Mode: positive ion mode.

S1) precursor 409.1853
173.0957 = 20 "C12H13O+"
199.1118 = 20 "C14H15O+"
211.1122 = 22 "C15H15O+"
215.1065 = 24 "C14H15O2+"
225.1277 = 22 "C16H17O+"
229.1219 = 25 "C15H17O2+"
239.1074 = 20
243.1013 = 28 "C15H15O3+"
243.1377 = 24 "C16H19O2+"
253.1228 = 25
257.1169 = 29 "C16H17O3+"
271.0963 = 25
271.1324 = 33
285.1123 = 28
285.1482 = 32 "C18H21O3+"
289.1066 = 21
289.1430 = 20
299.1276 = 32 "C18H19O4+"
303.1226 = 24 "C17H19O5+"
303.1586 = 22
313.1430 = 43
317.1385 = 32 "C18H21O5+ (loss of C3H8O3)"
331.1171 = 29
331.1537 = 49
341.1378 = 21
345.1342 = 23 "C19H21O6+ (loss of C2H8O2)"
345.1697 = 25 "C20H25O5+ (loss of CH2O2 + H2O)"
349.1279 = 24
349.1653 = 21 "C19H25O6+ (loss of C2H4O2)"
359.1485 = 34
363.1812 = 21 "C20H27O6+ (loss of CH2O2)"
373.1646 = 29 "C21H25O6+ (loss of 2 H2O)"
377.1236 = 24
377.1616 = 34
391.1752 = 43 "C21H27O7+ (loss of H2O)"
409.1872 = 100 "precursor"
Annotation: Likely formula C21H28O8 ([M+H]+, ion C21H29O8+). Confidence 0.95. RT = 7.2 min

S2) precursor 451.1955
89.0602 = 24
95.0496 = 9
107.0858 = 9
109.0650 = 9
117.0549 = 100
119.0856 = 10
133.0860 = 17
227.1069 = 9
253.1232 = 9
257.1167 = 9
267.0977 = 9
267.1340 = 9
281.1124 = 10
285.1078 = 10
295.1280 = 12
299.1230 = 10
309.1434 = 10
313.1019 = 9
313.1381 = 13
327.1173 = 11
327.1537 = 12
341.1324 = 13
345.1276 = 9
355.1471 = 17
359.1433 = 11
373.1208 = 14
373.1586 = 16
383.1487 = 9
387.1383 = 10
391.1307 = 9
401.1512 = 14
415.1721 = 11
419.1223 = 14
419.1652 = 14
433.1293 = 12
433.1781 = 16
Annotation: Ion formula probably C23H31O9+. This scan alone may not settle the call. RT = 7.2 min

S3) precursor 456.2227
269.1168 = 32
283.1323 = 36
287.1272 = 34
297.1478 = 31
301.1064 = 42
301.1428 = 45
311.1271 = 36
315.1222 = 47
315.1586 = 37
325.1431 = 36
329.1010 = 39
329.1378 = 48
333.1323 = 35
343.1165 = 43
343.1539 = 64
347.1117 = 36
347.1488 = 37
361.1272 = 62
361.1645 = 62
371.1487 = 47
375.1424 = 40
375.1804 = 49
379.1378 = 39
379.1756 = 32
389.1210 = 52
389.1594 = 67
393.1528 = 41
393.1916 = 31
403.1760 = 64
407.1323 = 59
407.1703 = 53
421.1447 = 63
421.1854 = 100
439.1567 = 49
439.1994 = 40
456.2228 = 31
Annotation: Likely formula C22H30O9 ([M+NH4]+, ion C22H34NO9+). RT = 7.2 min

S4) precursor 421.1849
107.0858 = 14 "C8H11+"
109.0651 = 14 "C7H9O+"
157.1008 = 13 "C12H13+"
161.0960 = 14 "C11H13O+"
173.0959 = 13 "C12H13O+"
215.1065 = 13 "C14H15O2+"
227.1066 = 16 "C15H15O2+"
241.1223 = 19 "C16H17O2+"
255.1019 = 14 "C16H15O3+"
255.1380 = 18 "C17H19O2+"
269.1172 = 21 "C17H17O3+"
269.1536 = 15 "C18H21O2+"
283.0968 = 14
283.1327 = 24 "C18H19O3+"
287.1278 = 13 "C17H19O4+"
297.1127 = 14
297.1485 = 21 "C19H21O3+"
301.1435 = 19 "C18H21O4+"
311.1276 = 21 "C19H19O4+"
315.1237 = 15 "C18H19O5+"
315.1596 = 19 "C19H23O4+"
325.1436 = 24 "C20H21O4+ (loss of C2H8O4)"
329.1392 = 21 "C19H21O5+ (loss of C3H8O3)"
343.1174 = 15 "C19H19O6+ (loss of C3H10O2)"
343.1544 = 31 "C20H23O5+ (loss of C2H6O3)"
353.1386 = 14 "C21H21O5+ (loss of CH8O3)"
357.1702 = 18 "C21H25O5+ (loss of CH2O2 + H2O)"
361.1283 = 15 "C19H21O7+ (loss of C3H8O)"
361.1662 = 20 "C20H25O6+ (loss of C2H4O2)"
371.1483 = 20
375.1810 = 18 "C21H27O6+ (loss of CH2O2)"
385.1624 = 20
389.1228 = 19
389.1624 = 29
403.1756 = 37 "C22H27O7+ (loss of H2O)"
421.1890 = 100 "precursor"
Annotation: Likely formula C22H28O8 ([M+H]+, ion C22H29O8+). Confidence 0.87. RT = 7.2 min

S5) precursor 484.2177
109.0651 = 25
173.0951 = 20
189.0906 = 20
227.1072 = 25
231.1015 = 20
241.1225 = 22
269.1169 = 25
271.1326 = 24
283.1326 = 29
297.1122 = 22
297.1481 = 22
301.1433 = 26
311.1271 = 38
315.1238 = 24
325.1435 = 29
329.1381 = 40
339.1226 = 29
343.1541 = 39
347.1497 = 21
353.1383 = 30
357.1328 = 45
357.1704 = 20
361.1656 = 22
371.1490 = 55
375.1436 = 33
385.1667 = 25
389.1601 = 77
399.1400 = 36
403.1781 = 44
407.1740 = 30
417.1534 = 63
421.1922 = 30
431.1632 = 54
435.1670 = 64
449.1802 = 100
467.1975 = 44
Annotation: Likely formula C23H30O10 ([M+NH4]+, ion C23H34NO10+). RT = 7.2 min

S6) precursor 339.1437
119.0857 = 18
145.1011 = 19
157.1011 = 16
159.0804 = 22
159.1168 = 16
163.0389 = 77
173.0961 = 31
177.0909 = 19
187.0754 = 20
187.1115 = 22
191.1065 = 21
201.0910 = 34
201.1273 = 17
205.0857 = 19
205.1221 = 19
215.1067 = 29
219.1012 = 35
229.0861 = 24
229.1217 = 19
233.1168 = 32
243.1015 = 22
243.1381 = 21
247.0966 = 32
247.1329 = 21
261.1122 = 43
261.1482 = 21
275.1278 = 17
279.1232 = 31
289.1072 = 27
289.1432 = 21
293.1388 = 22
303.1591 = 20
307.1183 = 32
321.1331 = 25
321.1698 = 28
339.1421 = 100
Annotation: Neutral losses: H2O to 321.1331, CH4O to 307.1183, CH2O2 to 293.1388, C2H4O2 to 279.1232. Low-mass fragments fit 173.0961 C12H13O+, 159.1168 C12H15+, 159.0804 C11H11O+, 157.1011 C12H13+, 145.1011 C11H13+, 119.0857 C9H11+. RT = 7.2 min

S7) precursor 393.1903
157.1010 = 28 "C12H13+"
173.0963 = 27 "C12H13O+"
199.1119 = 27 "C14H15O+"
213.1270 = 27 "C15H17O+"
227.1066 = 40 "C15H15O2+"
241.1224 = 37 "C16H17O2+"
245.1169 = 27 "C15H17O3+"
255.1014 = 39
255.1378 = 35 "C17H19O2+"
259.1326 = 28 "C16H19O3+"
269.1170 = 45
269.1530 = 32
273.1117 = 31
273.1480 = 26
283.1326 = 32 "C18H19O3+"
287.1276 = 42 "C17H19O4+"
287.1637 = 28
297.1118 = 31
297.1481 = 36
301.1080 = 34
301.1436 = 36 "C18H21O4+ (loss of C3H8O3)"
315.1227 = 47 "C18H19O5+ (loss of C3H10O2)"
315.1590 = 50 "C19H23O4+ (loss of C2H6O3)"
329.1385 = 29 "C19H21O5+ (loss of C2H8O2)"
329.1749 = 34 "C20H25O4+ (loss of CH2O2 + H2O)"
333.1338 = 46 "C18H21O6+ (loss of C3H8O)"
343.1167 = 27
343.1544 = 38 "C20H23O5+ (loss of CH6O2)"
347.1487 = 31 "C19H23O6+ (loss of C2H6O)"
347.1858 = 27 "C20H27O5+ (loss of CH2O2)"
357.1698 = 33 "C21H25O5+ (loss of 2 H2O)"
361.1291 = 49
361.1667 = 36
375.1426 = 45
375.1809 = 54 "C21H27O6+ (loss of H2O)"
393.1921 = 100 "precursor"
Annotation: Likely formula C21H28O7 ([M+H]+, ion C21H29O7+). Confidence 0.89. RT = 7.3 min

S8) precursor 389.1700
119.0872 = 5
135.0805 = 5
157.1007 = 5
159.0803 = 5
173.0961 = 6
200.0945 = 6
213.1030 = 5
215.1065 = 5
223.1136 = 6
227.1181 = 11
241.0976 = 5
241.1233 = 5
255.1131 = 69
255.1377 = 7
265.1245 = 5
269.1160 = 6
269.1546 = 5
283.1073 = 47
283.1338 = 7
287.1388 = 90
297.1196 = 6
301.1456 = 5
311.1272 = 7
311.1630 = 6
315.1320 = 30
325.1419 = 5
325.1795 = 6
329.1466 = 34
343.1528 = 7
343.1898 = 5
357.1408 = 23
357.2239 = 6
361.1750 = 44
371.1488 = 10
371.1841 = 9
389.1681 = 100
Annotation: Neutral losses: CO to 361.1750, C6H10O5 to 227.1181. Low-mass fragments fit 173.0961 C12H13O+, 135.0805 C9H11O+. RT = 7.3 min

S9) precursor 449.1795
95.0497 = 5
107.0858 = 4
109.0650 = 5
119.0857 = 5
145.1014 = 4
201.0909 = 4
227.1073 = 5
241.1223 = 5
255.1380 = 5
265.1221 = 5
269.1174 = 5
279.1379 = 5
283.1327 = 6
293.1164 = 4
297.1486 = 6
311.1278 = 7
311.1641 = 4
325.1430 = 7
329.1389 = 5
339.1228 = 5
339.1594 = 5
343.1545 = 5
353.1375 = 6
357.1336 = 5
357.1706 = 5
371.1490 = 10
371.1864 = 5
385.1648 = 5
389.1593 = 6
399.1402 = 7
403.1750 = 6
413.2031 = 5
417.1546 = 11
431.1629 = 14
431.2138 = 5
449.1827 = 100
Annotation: Likely metal adduct ion. Confidence 0.62. RT = 7.3 min

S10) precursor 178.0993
79.0548 = 2 "C6H7+ (loss of C2H10ClNO)"
81.0704 = 4 "C6H9+ (loss of C2H8ClNO)"
83.0861 = 38 "C6H11+ (loss of C2H6ClNO)"
86.0605 = 8 "C4H8NO+ (loss of C4H9Cl)"
97.1015 = 48 "C7H13+ (loss of CH4ClNO)"
100.0760 = 6 "C5H10NO+ (loss of C3H7Cl)"
100.1124 = 8 "C6H14N+ (loss of C2H3ClO)"
107.0858 = 7
125.0961 = 25
142.1226 = 9 "C8H16NO+ (loss of HCl)"
146.0599 = 5
178.0993 = 100 "precursor"
Annotation: Tentatively 8-chlorooctanamide, NC(=O)CCCCCCCCl (C8H16ClNO, [M+H]+). Confidence 0.64. RT = 7.3 min.
Ranked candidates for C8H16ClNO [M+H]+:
8-chlorooctanamide, NC(=O)CCCCCCCCl, p=0.64
not listed, p=0.36

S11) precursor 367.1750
119.0856 = 33 "C9H11+"
159.0804 = 29 "C11H11O+"
161.0961 = 28 "C11H13O+"
173.0961 = 37 "C12H13O+"
187.0754 = 27 "C12H11O2+"
187.1116 = 39 "C13H15O+"
201.0908 = 41 "C13H13O2+"
201.1272 = 31 "C14H17O+"
203.1066 = 27 "C13H15O2+"
215.1067 = 48 "C14H15O2+"
229.0862 = 38
229.1220 = 53 "C15H17O2+"
233.1165 = 30
243.1013 = 36
243.1378 = 47 "C16H19O2+"
247.0963 = 36 "C14H15O4+"
247.1327 = 34 "C15H19O3+"
257.1169 = 40 "C16H17O3+"
261.1122 = 36 "C15H17O4+"
261.1481 = 31
271.1325 = 51 "C17H19O3+ (loss of C2H8O4)"
275.0915 = 30
275.1278 = 44 "C16H19O4+ (loss of C3H8O3)"
289.1070 = 44 "C16H17O5+ (loss of C3H10O2)"
289.1430 = 68
303.1232 = 27 "C17H19O5+ (loss of C2H8O2)"
303.1589 = 43 "C18H23O4+ (loss of CH2O2 + H2O)"
307.1177 = 34 "C16H19O6+ (loss of C3H8O)"
307.1541 = 37 "C17H23O5+ (loss of C2H4O2)"
317.1382 = 56 "C18H21O5+ (loss of CH6O2)"
321.1697 = 31 "C18H25O5+ (loss of CH2O2)"
331.1535 = 34
335.1117 = 40
335.1499 = 37 "C18H23O6+ (loss of CH4O)"
349.1664 = 65 "C19H25O6+ (loss of H2O)"
367.1755 = 100 "precursor"
Annotation: Likely formula C19H26O7 ([M+H]+, ion C19H27O7+). Confidence 0.95. RT = 7.3 min

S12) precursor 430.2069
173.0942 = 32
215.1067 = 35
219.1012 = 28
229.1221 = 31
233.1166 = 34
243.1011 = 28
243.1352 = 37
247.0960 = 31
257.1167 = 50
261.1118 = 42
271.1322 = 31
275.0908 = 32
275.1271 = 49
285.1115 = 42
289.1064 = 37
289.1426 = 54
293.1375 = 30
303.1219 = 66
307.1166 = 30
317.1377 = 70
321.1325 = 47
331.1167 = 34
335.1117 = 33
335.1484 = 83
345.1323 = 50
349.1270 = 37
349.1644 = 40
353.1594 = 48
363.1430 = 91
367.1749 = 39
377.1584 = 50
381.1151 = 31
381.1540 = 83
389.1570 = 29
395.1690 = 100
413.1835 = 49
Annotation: Likely formula C20H28O9 ([M+NH4]+, ion C20H32NO9+). RT = 7.4 min

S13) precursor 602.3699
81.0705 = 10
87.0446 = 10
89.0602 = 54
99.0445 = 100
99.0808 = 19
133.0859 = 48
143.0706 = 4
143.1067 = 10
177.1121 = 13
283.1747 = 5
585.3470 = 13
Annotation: Low-mass fragments fit 143.1067 C8H15O2+, 133.0859 C6H13O3+, 99.0808 C6H11O+, 99.0445 C5H7O2+, 89.0602 C4H9O2+, 87.0446 C4H7O2+, 81.0705 C6H9+. Often a marker: 133.0859 (polyethylene glycol unit), 89.0602 (polyethylene glycol unit); isomers are possible. RT = 7.5 min

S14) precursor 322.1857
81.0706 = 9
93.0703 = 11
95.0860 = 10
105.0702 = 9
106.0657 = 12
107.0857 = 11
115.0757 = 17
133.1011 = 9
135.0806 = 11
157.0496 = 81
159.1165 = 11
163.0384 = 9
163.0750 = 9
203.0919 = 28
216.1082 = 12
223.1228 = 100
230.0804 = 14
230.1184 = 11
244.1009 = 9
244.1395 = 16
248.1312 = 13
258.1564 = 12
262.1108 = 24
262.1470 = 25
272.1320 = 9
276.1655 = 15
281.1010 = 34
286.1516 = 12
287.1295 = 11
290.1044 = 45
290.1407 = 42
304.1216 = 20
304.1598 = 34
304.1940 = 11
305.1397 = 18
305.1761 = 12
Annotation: Neutral losses: C6H6 to 244.1395. Low-mass fragments fit 115.0757 C6H11O2+, 107.0857 C8H11+, 106.0657 C7H8N+, 105.0702 C8H9+, 95.0860 C7H11+, 93.0703 C7H9+. RT = 7.5 min

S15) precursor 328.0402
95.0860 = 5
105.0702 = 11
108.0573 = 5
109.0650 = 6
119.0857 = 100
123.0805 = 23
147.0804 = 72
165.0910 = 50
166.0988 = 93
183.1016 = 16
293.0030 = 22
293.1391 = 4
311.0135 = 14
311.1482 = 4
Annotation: Neutral losses: NH3 to 311.0135, H2O + NH3 to 293.0030. Low-mass fragments fit 123.0805 C8H11O+, 119.0857 C9H11+, 109.0650 C7H9O+, 105.0702 C8H9+. Candidate ion formulas, none certain: C14H15ClNO4S+ 0.17. RT = 7.5 min

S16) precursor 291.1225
93.0703 = 4 "C7H9+"
121.0285 = 100 "C7H5O2+"
121.0648 = 9 "C8H9O+"
123.0441 = 19 "C7H7O2+"
135.0804 = 23 "C9H11O+"
143.0855 = 5 "C11H11+"
145.1011 = 4 "C11H13+"
157.1010 = 8 "C12H13+"
159.1168 = 5 "C12H15+"
161.0960 = 7 "C11H13O+"
171.0803 = 14 "C12H11O+"
171.1166 = 8 "C13H15+"
173.0962 = 5 "C12H13O+"
183.0652 = 7 "C9H11O4+"
185.0959 = 11 "C13H13O+"
185.1322 = 5 "C14H17+"
189.0907 = 13 "C12H13O2+"
197.0804 = 9 "C10H13O4+ (loss of C6H6O)"
199.0752 = 6 "C13H11O2+ (loss of C3H8O3)"
199.1117 = 5 "C14H15O+ (loss of C2H4O4)"
203.1064 = 10 "C13H15O2+ (loss of C3H4O3)"
205.0972 = 7
213.0908 = 21 "C14H13O2+ (loss of C2H6O3)"
213.1260 = 6
215.1065 = 5 "C14H15O2+ (loss of C2H4O3)"
217.0858 = 30 "C13H13O3+ (loss of C3H6O2)"
217.1196 = 6
231.1012 = 28 "C14H15O3+ (loss of C2H4O2)"
231.1368 = 11
241.0856 = 7 "C15H13O3+ (loss of CH6O2)"
245.1172 = 29 "C15H17O3+ (loss of CH2O2)"
245.1534 = 7
259.0966 = 26 "C15H15O4+ (loss of CH4O)"
273.1121 = 6 "C16H17O4+ (loss of H2O)"
273.1483 = 7
291.1229 = 24 "precursor"
Annotation: Likely formula C16H18O5 ([M+H]+, ion C16H19O5+). Confidence 0.86. RT = 7.6 min

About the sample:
Species named by the depositors: Microbiota
Mass spectrometer: Q Exactive
Method: Q Exactive
Material: coral reef dissolved organic matter
Project: 190325 TX CU18 MCSMAC MeOH H20 FA
Keywords: DOM, Coral Reef
